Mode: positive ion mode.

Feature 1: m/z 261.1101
# dominant, over 70%
261.1115 [C13H18NaO4+ precursor]
# major, 30 to 70%
243.1379
# minor, 10 to 30%
88.0762 / 95.0862 [C7H11+] / 105.0706 [C8H9+] / 107.0859 [C8H11+] / 119.0861 [C9H11+] / 133.1016 [C10H13+] / 145.1015 [C11H13+] / 159.1172 [C12H15+] / 173.0966 [C12H13O+ (loss of CH5NaO3)] / 201.1278 / 215.1441 / 243.0996 [C13H16NaO3+ (loss of H2O)]
-> C13H18NaO4+; most likely C13H18O4 as [M+Na]+. No structure assigned. RT 4.4 min.

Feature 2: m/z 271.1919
# dominant, over 70%
95.0862 [C7H11+] / 107.0860 [C8H11+] / 171.1212 / 200.1650
# major, 30 to 70%
81.0706 [C6H9+] / 109.1017 [C8H13+] / 119.0859 [C9H11+] / 121.1017 [C9H13+] / 153.0913 [C9H13O2+] / 161.1326 [C12H17+] / 170.1181 / 215.1643 [C12H23O3+ (loss of C3H4O)] / 240.2325 / 253.1989
-> Tentative composition C15H27O4+. Another ion of the same compound would help confirm this. RT 4.5 min.

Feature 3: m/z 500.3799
# dominant, over 70%
117.0915 [C6H13O2+]
# major, 30 to 70%
175.1332 [C9H19O3+]
# minor, 10 to 30%
115.0759 [C6H11O2+] / 233.1751 [C12H25O4+]
# trace, up to 10%
97.0654 / 99.0811 [C6H11O+] / 101.0967 / 157.1225 / 159.1380 / 251.1858 / 291.2169 / 309.2273 / 447.3450 / 483.3531 [C24H51O9+ (loss of NH3)]
-> [M+NH4]+ of C24H50O9; best candidate, uncertain: PPG (8), CC(O)COC(C)COC(C)COC(C)COC(C)COC(C)COC(C)COC(C)CO. Likely class: Organooxygen compounds. RT 4.5 min.
Possible structures for C24H50O9 [M+NH4]+ (probability): PPG (8), CC(O)COC(C)COC(C)COC(C)COC(C)COC(C)COC(C)COC(C)CO 66% | OCCCOCCCOCCCOCCCOCCCOCCCOCCCOCCCO 5% | CC(O)COC(C)COC(C)COC(C)COCC(C)OCC(C)OCC(C)OCC(C)O 4% | other 25%

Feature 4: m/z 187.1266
# dominant, over 70%
88.0223 [C3H6NS+ (loss of C6H13N)]
# major, 30 to 70%
187.1267 [C9H19N2S+ precursor]
# minor, 10 to 30%
83.0863 [C6H11+]
# trace, up to 10%
105.0488 / 109.1018 [C8H13+ (loss of CH6N2S)] / 116.9523 / 118.9678 / 119.9756 / 131.0859 / 142.0687 / 145.1015 / 159.0807 / 159.1166 / 163.9406
-> [M+H]+ of C9H18N2S; best candidate, uncertain: 3-cyclohexyl-1,1-dimethylthiourea, CN(C)C(=S)NC1CCCCC1. RT 4.5 min.
Possible structures for C9H18N2S [M+H]+ (probability): 3-cyclohexyl-1,1-dimethylthiourea, CN(C)C(=S)NC1CCCCC1 66% | other 34%

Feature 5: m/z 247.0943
# dominant, over 70%
124.0873 / 247.0945 [C12H16NaO4+ precursor]
# minor, 10 to 30%
109.1017 [C8H13+] / 155.1068 [C9H15O2+ (loss of C3HNaO2)] / 173.1179
# trace, up to 10%
119.0859 [C9H11+] / 137.0965 [C9H13O+] / 148.0871 / 173.1328 / 183.1017 [C10H15O3+ (loss of C2HNaO)] / 187.1115 / 201.1277 / 206.1907 / 229.1228
-> C12H16NaO4+; most likely C12H16O4 as [M+Na]+. No structure assigned. This scan alone may not settle the call. RT 4.5 min.

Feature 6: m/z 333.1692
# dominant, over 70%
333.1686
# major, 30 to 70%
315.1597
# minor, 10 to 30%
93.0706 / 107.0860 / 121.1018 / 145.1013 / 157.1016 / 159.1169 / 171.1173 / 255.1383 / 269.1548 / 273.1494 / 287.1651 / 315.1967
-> Neutral losses: H2O to 315.1597, CH2O2 to 287.1651, C2H4O2 to 273.1494, CH2O2 + H2O to 269.1548. By mass alone: 171.1173 C13H15+, 159.1169 C12H15+, 157.1016 C12H13+, 145.1013 C11H13+, 121.1018 C9H13+, 107.0860 C8H11+, 93.0706 C7H9+. RT 4.5 min.

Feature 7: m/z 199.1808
# dominant, over 70%
199.1808 [C11H23N2O+ precursor]
# major, 30 to 70%
100.0763 [C5H10NO+ (loss of C6H13N)] / 107.0861 [C8H11+ (loss of C3H12N2O)] / 121.1016 [C9H13+ (loss of C2H10N2O)] / 149.0963
# minor, 10 to 30%
83.0863 [C6H11+] / 86.0971 [C5H12N+] / 100.1127 [C6H14N+ (loss of C5H9NO)] / 109.0654 [C7H9O+ (loss of C4H14N2)] / 112.0762 [C6H10NO+ (loss of C5H13N)] / 117.1027 [C5H13N2O+ (loss of C6H10)]
# trace, up to 10%
93.0705 [C7H9+] / 105.0704 [C8H9+ (loss of C3H14N2O)] / 181.1225
-> C11H23N2O+; most likely C11H22N2O as [M+H]+. No structure assigned. RT 4.6 min.

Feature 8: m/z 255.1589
# dominant, over 70%
209.1537 [C13H21O2+ (loss of CH2O2)] / 255.1590 [C14H23O4+ precursor]
# major, 30 to 70%
81.0706 [C6H9+] / 93.0706 [C7H9+] / 95.0862 [C7H11+] / 107.0862 [C8H11+] / 109.1017 [C8H13+] / 111.0445 [C6H7O2+] / 121.1015 [C9H13+] / 149.0962 [C10H13O+] / 163.1482 [C12H19+ (loss of C2H4O4)] / 191.1434 [C13H19O+ (loss of CH2O2 + H2O)] / 223.0968 / 237.1485
-> C14H23O4+; most likely C14H22O4 as [M+H]+. No structure assigned. RT 4.6 min.

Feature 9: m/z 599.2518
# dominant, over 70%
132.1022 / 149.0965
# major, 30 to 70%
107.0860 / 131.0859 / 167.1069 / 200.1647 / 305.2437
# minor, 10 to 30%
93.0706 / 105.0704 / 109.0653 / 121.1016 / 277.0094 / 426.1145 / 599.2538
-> By mass alone: 131.0859 C10H11+, 121.1016 C9H13+, 109.0653 C7H9O+, 107.0860 C8H11+, 105.0704 C8H9+, 93.0706 C7H9+. RT 4.6 min.

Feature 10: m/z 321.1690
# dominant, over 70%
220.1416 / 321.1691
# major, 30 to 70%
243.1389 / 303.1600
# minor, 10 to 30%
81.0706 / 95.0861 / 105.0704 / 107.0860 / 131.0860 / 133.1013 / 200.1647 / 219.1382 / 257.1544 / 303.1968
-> Neutral losses: H2O to 303.1600, CH2O2 + H2O to 257.1544. By mass alone: 133.1013 C10H13+, 131.0860 C10H11+, 107.0860 C8H11+, 105.0704 C8H9+, 95.0861 C7H11+, 81.0706 C6H9+. RT 4.6 min.

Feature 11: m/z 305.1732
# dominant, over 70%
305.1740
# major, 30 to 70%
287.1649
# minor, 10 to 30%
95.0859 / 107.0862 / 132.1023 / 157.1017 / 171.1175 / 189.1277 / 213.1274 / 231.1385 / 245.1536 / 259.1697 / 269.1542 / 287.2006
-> Neutral losses: H2O to 287.1649, 2 H2O to 269.1542, CH2O2 to 259.1697, C2H4O2 to 245.1536. By mass alone: 132.1023 C6H14NO2+, 107.0862 C8H11+, 95.0859 C7H11+. RT 4.6 min.

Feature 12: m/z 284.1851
# dominant, over 70%
179.1071 [C11H15O2+]
# major, 30 to 70%
121.1017 [C9H13+] / 130.1593 [C8H20N+] / 155.0819 / 231.1384 [C15H19O2+ (loss of 2 H2O + NH3)] / 239.1283 [C13H19O4+ (loss of C2H7N)] / 249.1488 [C15H21O3+ (loss of H2O + NH3)] / 267.1596 [C15H23O4+ (loss of NH3)]
# minor, 10 to 30%
95.0861 [C7H11+] / 135.0810 [C9H11O+] / 192.1466 / 203.1439 [C14H19O+ (loss of CH7NO3)] / 221.1541 [C14H21O2+ (loss of CH5NO2)] / 266.1825
-> Tentative composition C15H26NO4+. RT 4.6 min.

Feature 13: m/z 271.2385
# dominant, over 70%
130.1594 [C8H20N+]
# major, 30 to 70%
271.2384 [C15H31N2O2+ precursor]
# minor, 10 to 30%
156.1386 [C9H18NO+]
# trace, up to 10%
81.0707 / 84.0816 / 86.0970 / 87.1004 / 95.0861 / 100.0764 / 121.1016 / 173.1651 / 225.2046 / 226.1810 / 253.1998
-> C15H31N2O2+; most likely C15H30N2O2 as [M+H]+. No structure assigned. RT 4.7 min.
Possible structures for C15H30N2O2 [M+H]+ (probability): 1,1-dibutyl-3-(4-hydroxycyclohexyl)urea, CCCCN(CCCC)C(=O)NC1CCC(O)CC1 37% | 3-(4-hydroxycyclohexyl)-1,1-bis(2-methylpropyl)urea, CC(C)CN(CC(C)C)C(=O)NC1CCC(O)CC1 7% | other 56%

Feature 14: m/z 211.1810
# dominant, over 70%
86.0971 [C5H12N+ (piece *N1CCCCC1)] / 211.1808 [C12H23N2O+ precursor]
# major, 30 to 70%
112.0761 [C6H10NO+ (piece *C(=O)N1CCCCC1)]
# trace, up to 10%
83.0862 / 129.1025 [C6H13N2O+ (piece *NC(=O)N1CCCCC1)]
-> [M+H]+ of C12H22N2O, probably N-cyclohexylpiperidine-1-carboxamide, O=C(NC1CCCCC1)N1CCCCC1. RT 4.7 min.
Possible structures for C12H22N2O [M+H]+ (probability): N-cyclohexylpiperidine-1-carboxamide, O=C(NC1CCCCC1)N1CCCCC1 72% | other 28%

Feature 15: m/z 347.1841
# dominant, over 70%
347.1840 [C18H28NaO5+ precursor]
# major, 30 to 70%
329.2151
# minor, 10 to 30%
81.0706 [C6H9+] / 93.0705 [C7H9+] / 95.0862 [C7H11+] / 97.0113 / 107.0860 [C8H11+] / 119.0857 [C9H11+] / 121.1017 [C9H13+] / 329.1752 [C18H26NaO4+ (loss of H2O)]
# trace, up to 10%
105.0704 [C8H9+] / 165.0736 / 183.0846 / 293.1941
-> Composition C18H28NaO5+; not identified further. Another ion of the same compound would help confirm this. RT 4.7 min.

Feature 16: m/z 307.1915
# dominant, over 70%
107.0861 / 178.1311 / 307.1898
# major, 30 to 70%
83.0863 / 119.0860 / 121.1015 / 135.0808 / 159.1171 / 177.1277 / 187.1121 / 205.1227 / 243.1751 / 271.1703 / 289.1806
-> Neutral losses: 2 H2O to 271.1703. By mass alone: 159.1171 C12H15+, 121.1015 C9H13+, 119.0860 C9H11+, 107.0861 C8H11+, 83.0863 C6H11+. RT 4.7 min.

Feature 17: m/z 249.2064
# dominant, over 70%
115.1123 [C7H15O+] / 117.0916 [C6H13O2+] / 173.1541 [C10H21O2+ (loss of C3H8O2)]
# major, 30 to 70%
93.0704 [C7H9+] / 107.0861 [C8H11+] / 121.1017 [C9H13+] / 189.1279 / 203.1435 / 231.1384
# minor, 10 to 30%
95.0862 [C7H11+] / 119.0859 [C9H11+] / 145.1009 / 147.1169 [C11H15+] / 175.1479
-> C13H29O4+; most likely C13H28O4 as [M+H]+. No structure assigned. Likely class: Organooxygen compounds. RT 4.7 min.

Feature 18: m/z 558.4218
# dominant, over 70%
117.0915 [C6H13O2+]
# major, 30 to 70%
175.1332 [C9H19O3+]
# minor, 10 to 30%
115.0759 [C6H11O2+] / 233.1751 [C12H25O4+]
# trace, up to 10%
97.0654 / 99.0811 [C6H11O+] / 101.0967 [C6H13O+] / 157.1228 / 251.1849 / 291.2177 / 309.2275 / 367.2697 / 541.3959 / 558.4198 [C27H60NO10+ precursor]
-> [M+NH4]+ of C27H56O10; best candidate, uncertain: PPG (9), CC(O)COC(C)COC(C)COC(C)COC(C)COC(C)COC(C)COC(C)COC(C)CO. Likely class: Organooxygen compounds. RT 4.7 min.
Possible structures for C27H56O10 [M+NH4]+ (probability): PPG (9), CC(O)COC(C)COC(C)COC(C)COC(C)COC(C)COC(C)COC(C)COC(C)CO 56% | other 44%

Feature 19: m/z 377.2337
# dominant, over 70%
377.2318 [C22H33O5+ precursor]
# minor, 10 to 30%
81.0709 [C6H9+] / 93.0705 [C7H9+] / 95.0863 [C7H11+] / 105.0707 [C8H9+] / 107.0862 [C8H11+] / 119.0859 [C9H11+] / 123.0811 [C8H11O+] / 131.0862 [C10H11+] / 133.1015 [C10H13+] / 145.1015 [C11H13+] / 157.1016 [C12H13+] / 359.1844 / 359.2214
-> Composition C22H33O5+; not identified further. RT 4.7 min.

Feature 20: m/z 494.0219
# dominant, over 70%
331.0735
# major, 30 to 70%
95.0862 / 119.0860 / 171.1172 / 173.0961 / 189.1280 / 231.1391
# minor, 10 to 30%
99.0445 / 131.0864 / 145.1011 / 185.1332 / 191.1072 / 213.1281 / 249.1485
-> By mass alone: 171.1172 C13H15+, 145.1011 C11H13+, 131.0864 C10H11+, 119.0860 C9H11+, 99.0445 C5H7O2+, 95.0862 C7H11+. RT 4.8 min.

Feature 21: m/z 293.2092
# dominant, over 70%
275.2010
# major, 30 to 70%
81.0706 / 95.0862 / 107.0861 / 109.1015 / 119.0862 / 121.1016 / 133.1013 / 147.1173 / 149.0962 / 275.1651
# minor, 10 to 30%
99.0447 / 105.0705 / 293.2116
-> By mass alone: 109.1015 C8H13+, 99.0447 C5H7O2+, 95.0862 C7H11+, 81.0706 C6H9+. RT 4.8 min.

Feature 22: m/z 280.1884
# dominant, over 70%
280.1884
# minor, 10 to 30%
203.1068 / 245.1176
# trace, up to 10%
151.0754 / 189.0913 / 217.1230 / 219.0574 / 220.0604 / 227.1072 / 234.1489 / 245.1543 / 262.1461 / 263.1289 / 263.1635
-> Composition C14H27NNaO3+; not identified further. Another ion of the same compound would help confirm this. RT 4.8 min.

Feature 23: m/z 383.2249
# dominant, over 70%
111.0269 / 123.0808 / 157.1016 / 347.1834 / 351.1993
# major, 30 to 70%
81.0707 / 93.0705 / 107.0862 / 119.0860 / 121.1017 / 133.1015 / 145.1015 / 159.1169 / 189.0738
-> Neutral losses: CH4O to 351.1993. By mass alone: 159.1169 C12H15+, 157.1016 C12H13+, 145.1015 C11H13+, 133.1015 C10H13+, 123.0808 C8H11O+, 121.1017 C9H13+, 119.0860 C9H11+, 107.0862 C8H11+, 93.0705 C7H9+, 81.0707 C6H9+. RT 4.8 min.

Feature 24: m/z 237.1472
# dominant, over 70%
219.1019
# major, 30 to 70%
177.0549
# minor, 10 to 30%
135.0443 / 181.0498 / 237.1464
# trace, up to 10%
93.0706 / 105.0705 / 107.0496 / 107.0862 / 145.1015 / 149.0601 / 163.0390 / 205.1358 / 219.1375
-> Tentative composition C14H21O3+. Much of the strong signal is not assigned to this ion. RT 4.8 min.

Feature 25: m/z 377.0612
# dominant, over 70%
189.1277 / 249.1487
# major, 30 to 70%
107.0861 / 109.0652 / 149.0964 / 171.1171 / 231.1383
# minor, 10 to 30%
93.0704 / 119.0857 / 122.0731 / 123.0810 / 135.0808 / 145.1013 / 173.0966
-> By mass alone: 171.1171 C13H15+, 145.1013 C11H13+, 123.0810 C8H11O+, 119.0857 C9H11+, 109.0652 C7H9O+, 107.0861 C8H11+, 93.0704 C7H9+. RT 4.8 min.

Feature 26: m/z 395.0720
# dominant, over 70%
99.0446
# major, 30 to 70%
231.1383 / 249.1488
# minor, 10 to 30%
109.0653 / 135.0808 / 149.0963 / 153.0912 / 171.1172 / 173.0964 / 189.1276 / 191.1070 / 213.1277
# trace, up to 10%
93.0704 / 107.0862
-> By mass alone: 171.1172 C13H15+, 109.0653 C7H9O+, 107.0862 C8H11+, 99.0446 C5H7O2+, 93.0704 C7H9+. Ranked ion formulas (unconfirmed): C16H20BrN4O3+ (100% of fragment height). RT 4.8 min.

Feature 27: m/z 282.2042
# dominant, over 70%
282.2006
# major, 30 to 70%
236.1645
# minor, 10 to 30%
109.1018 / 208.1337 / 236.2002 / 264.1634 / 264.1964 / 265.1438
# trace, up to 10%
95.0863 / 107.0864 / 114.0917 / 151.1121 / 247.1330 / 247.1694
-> Neutral losses: CH2O2 to 236.2002. By mass alone: 114.0917 C6H12NO+. RT 4.8 min.

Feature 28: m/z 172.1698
# dominant, over 70%
172.1698 [C10H22NO+ precursor]
# minor, 10 to 30%
116.1075 [C6H14NO+ (loss of C4H8)] / 130.1594 [C8H20N+ (loss of C2H2O)]
-> C10H22NO+; most likely C10H21NO as [M+H]+. No structure assigned. Likely class: Carboxylic acids and derivatives. RT 4.8 min.
Possible structures for C10H21NO [M+H]+ (probability): N,N-Dibutylacetamide, CCCCN(CCCC)C(C)=O 39% | other 61%

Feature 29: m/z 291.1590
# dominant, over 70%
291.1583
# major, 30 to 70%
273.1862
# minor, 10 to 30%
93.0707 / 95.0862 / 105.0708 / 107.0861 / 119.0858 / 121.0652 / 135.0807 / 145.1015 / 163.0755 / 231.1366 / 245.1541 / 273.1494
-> Neutral losses: H2O to 273.1494, CH2O2 to 245.1541, C6H10O4 to 145.1015. By mass alone: 145.1015 C11H13+, 121.0652 C8H9O+, 119.0858 C9H11+, 107.0861 C8H11+, 105.0708 C8H9+, 95.0862 C7H11+, 93.0707 C7H9+. RT 4.9 min.

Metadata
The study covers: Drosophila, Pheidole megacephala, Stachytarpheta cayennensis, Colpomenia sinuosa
Acquired on: Q Exactive
Latitude and longitude as deposited: 21.65 N, 158.07 W
Extract: methanol (100%)
Material: seawater dissolved organic matter
Method: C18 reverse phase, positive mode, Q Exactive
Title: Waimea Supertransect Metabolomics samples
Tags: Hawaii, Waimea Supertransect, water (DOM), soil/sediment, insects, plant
